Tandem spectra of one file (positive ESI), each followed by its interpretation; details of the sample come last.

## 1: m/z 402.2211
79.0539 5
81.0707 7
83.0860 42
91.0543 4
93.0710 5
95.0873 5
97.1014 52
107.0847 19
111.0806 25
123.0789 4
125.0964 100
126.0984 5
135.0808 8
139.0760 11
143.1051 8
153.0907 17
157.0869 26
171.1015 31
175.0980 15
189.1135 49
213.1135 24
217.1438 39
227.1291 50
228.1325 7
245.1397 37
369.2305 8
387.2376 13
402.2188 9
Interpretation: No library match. No confident formula. Low-mass fragments fit 157.0869 C8H13O3+, 97.1014 C7H13+, 93.0710 C7H9+, 83.0860 C6H11+, 81.0707 C6H9+, 79.0539 C6H7+. Elutes at 276 s.

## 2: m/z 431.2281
81.0718 9
83.0857 6 C6H11+
95.0864 11 C7H11+
97.1012 15 C7H13+
107.0861 5 C8H11+
123.0809 39 C8H11O+
124.0848 4
125.0962 45 C8H13O+
126.0990 5
141.0908 11 C8H13O2+
143.1071 5 C8H15O2+
151.0753 10 C9H11O2+
153.0918 7 C9H13O2+
167.1078 4 C10H15O2+
169.0864 8 C9H13O3+
171.1028 14 C9H15O3+
187.0973 7 C9H15O4+
189.1133 22 C9H17O4+
209.1171 6 C12H17O3+
213.1126 5 C11H17O4+
227.1282 100 C12H19O4+
228.1328 15
243.1231 13 C12H19O5+
245.1390 28 C12H21O5+
319.1521 11
413.2200 14 C21H33O8+
428.2328 16
429.2354 8
Interpretation: Best ion formula, uncertain: C21H35O9+. Elutes at 276 s.

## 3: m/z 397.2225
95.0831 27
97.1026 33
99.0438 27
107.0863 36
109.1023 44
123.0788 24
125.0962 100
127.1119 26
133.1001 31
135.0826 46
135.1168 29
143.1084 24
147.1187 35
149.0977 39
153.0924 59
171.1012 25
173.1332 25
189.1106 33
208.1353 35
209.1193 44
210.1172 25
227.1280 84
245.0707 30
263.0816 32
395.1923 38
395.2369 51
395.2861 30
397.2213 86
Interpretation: Best ion formula, uncertain: C21H33O7+. Elutes at 292 s.

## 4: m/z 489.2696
97.1013 14 C7H13+
107.0866 10 C8H11+
111.0451 12 C6H7O2+
121.1029 14
125.0964 42 C8H13O+
135.1176 10 C10H15+
145.1009 8 C11H13+
153.1280 18 C10H17O+
163.1126 22 C11H15O+
171.1024 21 C9H15O3+
175.1128 9 C12H15O+
181.1220 28 C11H17O2+
189.1123 30 C9H17O4+
191.1075 21 C12H15O2+
209.1175 15 C12H17O3+
227.1284 100 C12H19O4+
228.1303 16
235.1333 9 C14H19O3+
245.1386 58 C12H21O5+
246.1429 8
261.0433 17
283.1536 24 C15H23O5+
301.1635 24
335.1854 10
453.2437 10
471.2625 20 C24H39O9+
487.2301 10
487.2633 14
Interpretation: Best ion formula, uncertain: C24H41O10+. Elutes at 293 s.

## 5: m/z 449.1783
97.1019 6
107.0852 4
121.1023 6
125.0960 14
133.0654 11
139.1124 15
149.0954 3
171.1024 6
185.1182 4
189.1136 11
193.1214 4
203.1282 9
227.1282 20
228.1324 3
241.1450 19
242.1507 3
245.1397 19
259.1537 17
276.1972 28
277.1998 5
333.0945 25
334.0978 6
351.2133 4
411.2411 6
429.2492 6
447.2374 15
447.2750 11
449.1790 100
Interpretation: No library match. Formula candidates: C18H29N2O11+ 0.27. Low-mass fragments fit 171.1024 C9H15O3+, 139.1124 C9H15O+, 121.1023 C9H13+, 107.0852 C8H11+, 97.1019 C7H13+. Elutes at 302 s.

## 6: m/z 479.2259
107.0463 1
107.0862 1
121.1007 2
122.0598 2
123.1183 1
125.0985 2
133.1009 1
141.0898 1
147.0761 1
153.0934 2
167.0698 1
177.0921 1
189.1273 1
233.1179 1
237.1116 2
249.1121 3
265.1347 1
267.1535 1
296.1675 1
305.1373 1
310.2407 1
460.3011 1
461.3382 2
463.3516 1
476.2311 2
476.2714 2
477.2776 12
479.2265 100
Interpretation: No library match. No confident formula. Low-mass fragments fit 147.0761 C5H11N2O3+, 133.1009 C10H13+, 107.0862 C8H11+. Elutes at 302 s.

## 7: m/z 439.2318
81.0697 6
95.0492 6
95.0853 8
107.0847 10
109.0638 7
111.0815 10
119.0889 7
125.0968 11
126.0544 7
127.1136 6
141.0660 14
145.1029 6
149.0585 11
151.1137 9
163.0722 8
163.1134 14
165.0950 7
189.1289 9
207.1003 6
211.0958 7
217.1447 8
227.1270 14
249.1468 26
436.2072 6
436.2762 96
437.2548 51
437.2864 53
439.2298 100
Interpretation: Best ion formula, uncertain: C21H36NaO8+. The call may need more than this one scan. Some main peaks are unassigned, so the spectrum may be mixed. Elutes at 302 s.

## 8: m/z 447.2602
81.0707 7 C6H9+
97.1022 15 C7H13+
105.0345 17 C7H5O+
121.1014 20 C9H13+
125.0962 30 C8H13O+
139.1120 46 C9H15O+
140.1144 7
149.0241 26 C8H5O3+
149.0604 100 C9H9O2+
150.0653 10
171.1017 16 C9H15O3+
185.1184 12 C10H17O3+
189.1127 24 C9H17O4+
203.1279 27 C10H19O4+
204.1337 7
227.1285 60 C12H19O4+
228.1319 9
229.0698 7
241.1446 66 C13H21O4+
242.1459 9
245.1401 34 C12H21O5+
259.1541 30 C13H23O5+
260.1557 7
411.2424 17
429.2494 21 C22H37O8+
430.2522 8
445.2530 10
445.3063 8
Interpretation: Best ion formula, uncertain: C22H39O9+. Elutes at 305 s.

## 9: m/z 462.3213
125.0966 5 C8H13O+
133.1012 6 C10H13+
149.0608 4
151.1106 6
171.1030 4
189.1130 4
227.1267 6
245.1403 6 C12H21O5+
253.1438 7 C14H21O4+
271.1543 4 C14H23O5+
272.2008 7 C18H26NO+
290.2126 100 C18H28NO2+
291.2146 25
459.2428 4
Interpretation: Best ion formula, uncertain: C27H44NO5+. Elutes at 310 s.

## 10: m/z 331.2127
81.0695 11 C6H9+
83.0864 21 C6H11+
93.0710 12 C7H9+
95.0504 6 C6H7O+
95.0864 10 C7H11+
97.1017 53 C7H13+
105.0349 34
105.0698 6 C8H9+
107.0856 28 C8H11+
109.1016 12 C8H13+
119.0851 7 C9H11+
121.0294 26 C7H5O2+
121.1025 10 C9H13+
123.0803 6 C8H11O+
125.0968 82 C8H13O+
126.0996 6
135.0793 7
135.1157 7
143.1068 11 C8H15O2+
147.1179 6 C11H15+
149.0600 100 C9H9O2+
150.0640 8
153.0912 27 C9H13O2+
163.1138 6
165.0552 43 C9H9O3+
171.1022 29 C9H15O3+
189.1124 37 C9H17O4+
209.1191 7
Interpretation: Best ion formula, uncertain: C17H31O6+. This ion alone may not settle the call. Elutes at 314 s.

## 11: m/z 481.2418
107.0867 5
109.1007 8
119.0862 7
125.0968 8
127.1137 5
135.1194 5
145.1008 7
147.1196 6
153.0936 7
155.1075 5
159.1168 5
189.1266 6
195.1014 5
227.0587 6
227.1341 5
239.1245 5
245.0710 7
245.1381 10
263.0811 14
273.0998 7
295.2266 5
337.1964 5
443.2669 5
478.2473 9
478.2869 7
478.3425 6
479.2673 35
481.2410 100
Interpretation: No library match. No confident formula. Low-mass fragments fit 159.1168 C12H15+, 155.1075 C9H15O2+, 145.1008 C11H13+, 125.0968 C8H13O+, 119.0862 C9H11+, 109.1007 C8H13+, 107.0867 C8H11+. Elutes at 315 s.

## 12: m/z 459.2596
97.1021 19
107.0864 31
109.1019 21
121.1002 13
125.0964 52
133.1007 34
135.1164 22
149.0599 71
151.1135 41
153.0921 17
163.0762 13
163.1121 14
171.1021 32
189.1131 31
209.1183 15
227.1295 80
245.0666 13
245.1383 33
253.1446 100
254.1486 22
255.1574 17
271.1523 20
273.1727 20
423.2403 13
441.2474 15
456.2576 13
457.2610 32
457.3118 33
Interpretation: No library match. No confident formula. Precursor loses 2 H2O to 423.2403. Low-mass fragments fit 135.1164 C10H15+, 109.1019 C8H13+, 107.0864 C8H11+, 97.1021 C7H13+. Elutes at 316 s.

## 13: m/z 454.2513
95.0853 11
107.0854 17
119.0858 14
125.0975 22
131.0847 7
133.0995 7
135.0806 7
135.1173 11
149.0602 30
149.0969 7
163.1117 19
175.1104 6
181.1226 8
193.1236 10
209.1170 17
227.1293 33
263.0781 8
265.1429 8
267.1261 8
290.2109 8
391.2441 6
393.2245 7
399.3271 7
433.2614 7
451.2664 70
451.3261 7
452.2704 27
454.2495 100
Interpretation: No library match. No confident formula. Low-mass fragments fit 149.0969 C10H13O+, 135.1173 C10H15+, 125.0975 C8H13O+, 119.0858 C9H11+, 107.0854 C8H11+, 95.0853 C7H11+. Elutes at 317 s.

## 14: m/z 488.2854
95.0865 6 C7H11+
97.1016 8 C7H13+
107.0857 11 C8H11+
119.0867 10 C9H11+
121.1015 8 C9H13+
125.0966 26 C8H13O+
135.0798 6
135.1194 13
137.0960 6 C9H13O+
145.1027 9
163.1117 29 C11H15O+
164.1143 8
171.1017 13 C9H15O3+
177.1276 6 C12H17O+
181.1221 13 C11H17O2+
189.1114 22
209.1165 10
225.1484 8 C13H21O3+
227.1280 100 C12H19O4+
228.1336 14
245.1380 32 C12H21O5+
246.1446 11
249.1074 9
283.1545 9 C15H23O5+
371.1992 6
453.2492 15 C24H37O8+
485.2876 8
486.2938 13
Interpretation: Best ion formula, uncertain: C24H42NO9+. This ion alone may not settle the call. Elutes at 317 s.

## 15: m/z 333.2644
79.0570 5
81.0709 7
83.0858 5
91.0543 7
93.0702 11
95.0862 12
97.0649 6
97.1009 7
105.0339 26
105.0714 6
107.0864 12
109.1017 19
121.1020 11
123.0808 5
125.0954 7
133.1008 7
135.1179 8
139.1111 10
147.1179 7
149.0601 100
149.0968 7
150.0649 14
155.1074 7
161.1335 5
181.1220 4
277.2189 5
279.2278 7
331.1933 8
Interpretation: Ion formula C18H37O5+; adduct and structure open. This scan alone may not settle the call. Elutes at 322 s.

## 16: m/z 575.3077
83.0865 9 C6H11+
125.0607 10 C7H9O2+
125.0959 19 C8H13O+
143.0695 8
153.0916 8 C9H13O2+
157.0880 7
171.1020 15 C9H15O3+
189.1141 32
199.0980 13 C10H15O4+
213.1123 21 C11H17O4+
227.1280 100 C12H19O4+
228.1323 14
245.1388 23 C12H21O5+
261.1120 9 C15H17O4+
267.1593 7 C15H23O4+
337.1078 7
363.2142 8
369.1906 16 C19H29O7+
379.2133 8 C21H31O6+
383.2057 7 C20H31O7+
387.2030 32 C19H31O8+
397.2211 13
401.2176 8 C20H33O8+
415.2350 17 C21H35O8+
435.2361 8
539.2801 7
557.2963 12 C28H45O11+
573.3092 17
Interpretation: Best ion formula, uncertain: C28H47O12+. Elutes at 325 s.

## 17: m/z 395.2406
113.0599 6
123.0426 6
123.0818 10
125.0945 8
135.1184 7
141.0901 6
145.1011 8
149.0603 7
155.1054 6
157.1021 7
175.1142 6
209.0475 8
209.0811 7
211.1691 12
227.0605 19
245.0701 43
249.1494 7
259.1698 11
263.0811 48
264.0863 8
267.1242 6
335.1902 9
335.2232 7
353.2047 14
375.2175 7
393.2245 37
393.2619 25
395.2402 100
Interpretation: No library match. No confident formula. Low-mass fragments fit 157.1021 C12H13+, 145.1011 C11H13+. Elutes at 330 s.

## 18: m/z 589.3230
83.0863 6 C6H11+
97.1013 9 C7H13+
111.0804 8 C7H11O+
125.0965 34 C8H13O+
139.0759 9 C8H11O2+
153.0919 13 C9H13O2+
157.0869 20 C8H13O3+
171.1025 28 C9H15O3+
175.0973 16 C8H15O4+
189.1129 43 C9H17O4+
213.1129 46 C11H17O4+
227.1289 100 C12H19O4+
228.1320 15
231.1230 5 C11H19O5+
245.1391 14 C12H21O5+
365.1969 8 C20H29O6+
383.2072 46 C20H31O7+
384.2119 9
397.2227 26 C21H33O7+
398.2271 6
401.2179 54 C20H33O8+
402.2197 11
415.2336 28 C21H35O8+
416.2376 8
535.2906 10 C29H43O9+
553.3014 16 C29H45O10+
571.3112 18 C29H47O11+
572.3177 7
Interpretation: Best ion formula, uncertain: C29H49O12+. Elutes at 334 s.

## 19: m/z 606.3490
125.0965 27 C8H13O+
153.0909 8 C9H13O2+
157.0869 13 C8H13O3+
171.1018 17 C9H15O3+
175.0979 13 C8H15O4+
189.1128 34 C9H17O4+
211.0942 8
213.1123 36 C11H17O4+
227.1286 100 C12H19O4+
228.1317 14
231.1230 6 C11H19O5+
245.1386 9 C12H21O5+
365.1977 7
383.2076 43 C20H31O7+
384.2101 12
397.2234 34 C21H33O7+
398.2262 6
401.2191 61 C20H33O8+
402.2219 16
415.2337 32 C21H35O8+
423.1997 35
437.2166 18
535.2902 7 C29H43O9+
553.3033 17 C29H45O10+
571.3124 22 C29H47O11+
572.3118 7 C28H46NO11+
603.3859 11
604.3850 5
Interpretation: Best ion formula, uncertain: C29H52NO12+. Elutes at 335 s.

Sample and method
Sample origin: Homo sapiens
Mass spectrometer: impact
Sample metadata: extract: methanol-water (1:1); material: feces; clinical group: healthy; method: C18 reverse phase, positive ESI, Bruker Maxis Impact
Title: SEED Grants - - Fecal
Tags: GNPS, SEED Grants, Metabolomics, Fecal
